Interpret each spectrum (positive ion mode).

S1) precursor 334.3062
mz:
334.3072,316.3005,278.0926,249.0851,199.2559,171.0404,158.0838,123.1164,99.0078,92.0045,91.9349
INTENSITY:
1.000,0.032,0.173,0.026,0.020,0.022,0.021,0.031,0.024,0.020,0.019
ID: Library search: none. No confident formula. Small ions: 123.1164 C9H15+, 99.0078 C4H3O3+. RT 39.2 min.

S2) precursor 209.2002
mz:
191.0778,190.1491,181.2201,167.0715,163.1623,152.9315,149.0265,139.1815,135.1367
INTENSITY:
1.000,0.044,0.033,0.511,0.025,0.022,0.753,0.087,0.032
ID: The ion is C13H25N2+. A better scan would help confirm this. Some main peaks are unassigned, so the spectrum may be mixed. RT 39.4 min.

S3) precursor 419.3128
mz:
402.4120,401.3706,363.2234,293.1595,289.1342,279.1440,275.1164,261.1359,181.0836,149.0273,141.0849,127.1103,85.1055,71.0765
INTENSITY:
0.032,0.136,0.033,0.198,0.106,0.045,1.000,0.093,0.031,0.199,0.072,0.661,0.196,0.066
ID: The ion is C26H43O4+. A better scan would help confirm this. Some main peaks are unassigned, so the spectrum may be mixed. RT 39.5 min.

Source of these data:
Sample origin: Homo sapiens
MS platform: LTQ Orbitrap Velos
Study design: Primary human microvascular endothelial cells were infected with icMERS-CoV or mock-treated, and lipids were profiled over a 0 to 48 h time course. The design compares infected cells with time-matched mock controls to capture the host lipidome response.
Time: 36 h
Material: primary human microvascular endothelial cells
Extract: MPLEx chloroform phase (lipids)
Treatment: icMERS-CoV infection
Method: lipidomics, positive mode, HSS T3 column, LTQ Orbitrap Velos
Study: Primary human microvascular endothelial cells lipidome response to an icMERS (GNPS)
